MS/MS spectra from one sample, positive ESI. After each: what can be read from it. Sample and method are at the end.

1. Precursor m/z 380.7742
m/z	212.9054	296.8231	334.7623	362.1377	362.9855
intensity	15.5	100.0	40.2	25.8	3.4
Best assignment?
Reads as inorganic or metal-containing ion. Estimated probability 0.65. Retention time: 683 s. Energy setting: 35.

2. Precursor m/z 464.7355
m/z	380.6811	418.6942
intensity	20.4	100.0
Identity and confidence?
Reads as inorganic or metal-containing ion. This scan alone may not settle the call. Estimated probability 0.78. Retention time: 683 s. Energy setting: 35.

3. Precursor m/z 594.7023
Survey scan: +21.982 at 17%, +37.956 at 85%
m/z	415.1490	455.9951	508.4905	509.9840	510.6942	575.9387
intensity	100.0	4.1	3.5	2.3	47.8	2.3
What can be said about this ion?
Reads as inorganic or metal-containing ion. This scan alone may not settle the call. Estimated probability 0.78. Retention time: 683 s. Energy setting: 35.

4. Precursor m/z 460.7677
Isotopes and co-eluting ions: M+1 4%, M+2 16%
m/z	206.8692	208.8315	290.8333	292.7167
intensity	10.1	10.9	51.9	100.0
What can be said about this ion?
Reads as inorganic or metal-containing ion. Estimated probability 0.65. Retention time: 687 s. Energy setting: 35.

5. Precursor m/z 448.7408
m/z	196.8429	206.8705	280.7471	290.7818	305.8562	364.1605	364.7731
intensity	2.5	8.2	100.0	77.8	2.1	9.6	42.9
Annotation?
Reads as inorganic or metal-containing ion. Estimated probability 0.65. Retention time: 693 s. Energy setting: 35.

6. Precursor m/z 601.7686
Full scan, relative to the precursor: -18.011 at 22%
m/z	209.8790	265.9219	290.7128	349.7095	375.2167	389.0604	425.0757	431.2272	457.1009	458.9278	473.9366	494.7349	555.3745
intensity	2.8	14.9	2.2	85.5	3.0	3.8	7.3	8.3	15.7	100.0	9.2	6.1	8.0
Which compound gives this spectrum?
Reads as inorganic or metal-containing ion. Estimated probability 0.65. Retention time: 694 s. Energy setting: 35.

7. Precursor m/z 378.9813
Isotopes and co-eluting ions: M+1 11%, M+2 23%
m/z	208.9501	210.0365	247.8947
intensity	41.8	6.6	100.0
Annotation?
Reads as inorganic or metal-containing ion. Estimated probability 0.65. Retention time: 698 s. Energy setting: 35.

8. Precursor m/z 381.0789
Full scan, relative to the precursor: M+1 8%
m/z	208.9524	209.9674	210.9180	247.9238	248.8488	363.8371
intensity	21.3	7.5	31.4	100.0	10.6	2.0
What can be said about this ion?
Reads as inorganic or metal-containing ion. Estimated probability 0.65. Retention time: 698 s. Energy setting: 35.

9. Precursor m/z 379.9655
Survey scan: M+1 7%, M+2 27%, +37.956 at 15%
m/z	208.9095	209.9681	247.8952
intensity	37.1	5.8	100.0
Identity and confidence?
Reads as inorganic or metal-containing ion. Estimated probability 0.65. Retention time: 700 s. Energy setting: 35.

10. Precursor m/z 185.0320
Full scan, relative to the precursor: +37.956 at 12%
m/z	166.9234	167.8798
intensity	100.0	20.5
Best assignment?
Reads as inorganic or metal-containing ion. This scan alone may not settle the call. Estimated probability 0.78. Retention time: 700 s. Energy setting: 35.

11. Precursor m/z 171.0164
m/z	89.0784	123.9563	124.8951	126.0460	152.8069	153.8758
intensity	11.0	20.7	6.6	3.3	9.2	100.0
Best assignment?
Reads as inorganic or metal-containing ion. Estimated probability 0.65. The spectrum may be mixed. Retention time: 700 s. Energy setting: 35.

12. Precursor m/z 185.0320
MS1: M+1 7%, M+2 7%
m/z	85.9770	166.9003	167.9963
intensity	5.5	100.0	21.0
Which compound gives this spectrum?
Reads as inorganic or metal-containing ion. Estimated probability 0.65. Retention time: 703 s. Energy setting: 35.

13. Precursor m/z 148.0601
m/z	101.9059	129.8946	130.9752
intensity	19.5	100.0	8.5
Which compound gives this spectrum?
Tentative composition C5H10NO4+. Much of the strong signal is not assigned to this ion. Retention time: 722 s. Energy setting: 35.

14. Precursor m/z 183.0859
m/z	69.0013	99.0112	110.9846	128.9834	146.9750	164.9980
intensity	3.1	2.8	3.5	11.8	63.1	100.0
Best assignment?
The ion is C6H15O6+. This scan alone may not settle the call. Much of the strong signal is not assigned to this ion. The spectrum may be mixed. Retention time: 733 s. Energy setting: 35.

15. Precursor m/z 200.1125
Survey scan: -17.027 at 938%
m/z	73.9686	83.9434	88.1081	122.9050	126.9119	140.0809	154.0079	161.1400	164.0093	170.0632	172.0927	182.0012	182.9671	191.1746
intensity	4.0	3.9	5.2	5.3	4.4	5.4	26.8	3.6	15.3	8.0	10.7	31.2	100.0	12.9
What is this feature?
The ion is C6H18NO6+. Another ion of the same compound would help confirm this. Much of the strong signal is not assigned to this ion. Retention time: 735 s. Energy setting: 35.

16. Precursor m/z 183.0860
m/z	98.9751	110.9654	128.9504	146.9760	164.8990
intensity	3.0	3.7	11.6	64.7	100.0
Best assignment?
Tentative composition C6H15O6+. Much of the strong signal is not assigned to this ion. The spectrum may be mixed. Retention time: 764 s. Energy setting: 35.

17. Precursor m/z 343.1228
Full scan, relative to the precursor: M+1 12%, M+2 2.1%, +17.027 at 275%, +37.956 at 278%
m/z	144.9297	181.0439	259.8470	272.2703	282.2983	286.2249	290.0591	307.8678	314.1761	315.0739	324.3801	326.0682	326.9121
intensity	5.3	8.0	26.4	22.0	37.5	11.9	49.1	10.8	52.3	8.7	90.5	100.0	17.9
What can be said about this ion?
Tentative composition C12H23O11+. This scan alone may not settle the call. Much of the strong signal is not assigned to this ion. Retention time: 781 s. Energy setting: 35.

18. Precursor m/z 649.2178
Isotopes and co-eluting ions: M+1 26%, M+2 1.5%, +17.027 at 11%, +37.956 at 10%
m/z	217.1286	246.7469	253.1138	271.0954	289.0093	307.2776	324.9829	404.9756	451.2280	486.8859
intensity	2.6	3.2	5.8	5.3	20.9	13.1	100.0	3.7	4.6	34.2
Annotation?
Tentative composition C24H41O20+. This scan alone may not settle the call. Estimated probability 0.79. Retention time: 781 s. Energy setting: 35.
Annotated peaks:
  271.0954 C16H15O4+

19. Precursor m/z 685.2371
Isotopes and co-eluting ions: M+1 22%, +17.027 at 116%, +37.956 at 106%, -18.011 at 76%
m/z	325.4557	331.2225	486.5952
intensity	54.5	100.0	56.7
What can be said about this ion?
Tentative composition C24H45O22+. Another ion of the same compound would help confirm this. Much of the strong signal is not assigned to this ion. Retention time: 787 s. Energy setting: 35.

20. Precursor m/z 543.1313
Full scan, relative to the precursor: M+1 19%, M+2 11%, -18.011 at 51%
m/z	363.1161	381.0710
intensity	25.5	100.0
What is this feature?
The ion is C18H32KO16+. Another ion of the same compound would help confirm this. Much of the strong signal is not assigned to this ion. Retention time: 790 s. Energy setting: 35.

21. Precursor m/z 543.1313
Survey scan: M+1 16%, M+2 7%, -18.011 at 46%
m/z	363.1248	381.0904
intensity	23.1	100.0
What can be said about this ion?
Tentative composition C18H32KO16+. Another ion of the same compound would help confirm this. Retention time: 792 s. Energy setting: 35.

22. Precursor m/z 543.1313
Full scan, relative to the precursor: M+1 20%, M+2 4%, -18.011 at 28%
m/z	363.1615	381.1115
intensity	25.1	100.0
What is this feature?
The ion is C18H32KO16+. Another ion of the same compound would help confirm this. Much of the strong signal is not assigned to this ion. Retention time: 793 s. Energy setting: 35.

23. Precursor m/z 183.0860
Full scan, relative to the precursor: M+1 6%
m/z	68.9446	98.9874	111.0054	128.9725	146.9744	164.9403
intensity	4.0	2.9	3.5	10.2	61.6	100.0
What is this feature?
Tentative composition C6H15O6+. Much of the strong signal is not assigned to this ion. Retention time: 799 s. Energy setting: 35.

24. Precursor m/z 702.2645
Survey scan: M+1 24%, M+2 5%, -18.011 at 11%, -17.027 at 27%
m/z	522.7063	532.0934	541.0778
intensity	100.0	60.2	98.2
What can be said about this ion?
Tentative composition C24H48NO22+. Another ion of the same compound would help confirm this. Much of the strong signal is not assigned to this ion. Retention time: 801 s. Energy setting: 35.

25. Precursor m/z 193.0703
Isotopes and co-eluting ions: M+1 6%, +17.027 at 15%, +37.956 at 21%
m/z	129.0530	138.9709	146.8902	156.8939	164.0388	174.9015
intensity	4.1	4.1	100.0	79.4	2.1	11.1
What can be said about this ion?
Tentative composition C7H13O6+. This scan alone may not settle the call. Much of the strong signal is not assigned to this ion. Retention time: 807 s. Energy setting: 35.

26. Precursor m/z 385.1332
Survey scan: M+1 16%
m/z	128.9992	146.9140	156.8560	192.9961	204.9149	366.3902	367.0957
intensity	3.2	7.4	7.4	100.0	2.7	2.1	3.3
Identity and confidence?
Tentative composition C14H25O12+. Another ion of the same compound would help confirm this. Retention time: 809 s. Energy setting: 35.

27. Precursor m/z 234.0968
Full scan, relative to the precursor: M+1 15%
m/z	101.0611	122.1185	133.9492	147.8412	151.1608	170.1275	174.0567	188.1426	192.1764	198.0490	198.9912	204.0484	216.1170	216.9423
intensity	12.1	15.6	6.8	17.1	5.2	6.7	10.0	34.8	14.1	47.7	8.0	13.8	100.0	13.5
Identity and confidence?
Tentative composition C9H16NO6+. Another ion of the same compound would help confirm this. Much of the strong signal is not assigned to this ion. Retention time: 811 s. Energy setting: 35.

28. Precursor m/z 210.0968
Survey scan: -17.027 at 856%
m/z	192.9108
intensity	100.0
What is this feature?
Tentative composition C7H16NO6+. Another ion of the same compound would help confirm this. Much of the strong signal is not assigned to this ion. Retention time: 814 s. Energy setting: 35.

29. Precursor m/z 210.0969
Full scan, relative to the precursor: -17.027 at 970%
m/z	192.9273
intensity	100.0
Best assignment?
Tentative composition C7H16NO6+. Another ion of the same compound would help confirm this. Much of the strong signal is not assigned to this ion. Retention time: 816 s. Energy setting: 35.

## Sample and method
Listed for the study as a whole: Petroselinum crispum, blank sample
Mass spectrometer: LTQ-FT (Thermo Fisher Scientific)
This injection: treatment: greenhouse grown, 34S labeled; organism: Petroselinum crispum; cultivar: Paramount
Project: LC-MS analysis of parsley
Accession: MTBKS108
